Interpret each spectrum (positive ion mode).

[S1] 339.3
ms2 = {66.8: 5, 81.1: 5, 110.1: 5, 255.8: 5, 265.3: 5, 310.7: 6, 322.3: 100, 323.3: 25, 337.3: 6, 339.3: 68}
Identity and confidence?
Best ion formula, uncertain: C21H43N2O+. A better scan would help confirm this. tR 761 s.

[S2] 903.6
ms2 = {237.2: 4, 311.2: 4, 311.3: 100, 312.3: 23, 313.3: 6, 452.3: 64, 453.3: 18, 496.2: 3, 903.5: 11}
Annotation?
Best ion formula, uncertain: C42H85N2O14P2+. A better scan would help confirm this. Confidence 0.79. tR 781 s.

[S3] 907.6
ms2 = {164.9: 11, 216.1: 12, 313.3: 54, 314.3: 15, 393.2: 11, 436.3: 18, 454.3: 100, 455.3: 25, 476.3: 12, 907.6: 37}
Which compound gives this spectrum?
Tentatively the lipid LPE 16:0 (C21H44NO7P, [2M+H]+). This ion alone may not settle the call. Confidence 0.51. tR 848 s.

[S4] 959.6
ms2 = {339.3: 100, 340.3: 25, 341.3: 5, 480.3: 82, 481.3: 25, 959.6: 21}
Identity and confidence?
Tentatively the lipid LPE 18:1 (C23H46NO7P, [2M+H]+). This ion alone may not settle the call. Confidence 0.60. tR 857 s.

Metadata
Species named by the depositors: Microbial and fungal isolates from lichen
Instrument: maXis
Material: agar culture extract
Data set: Lichen isolates
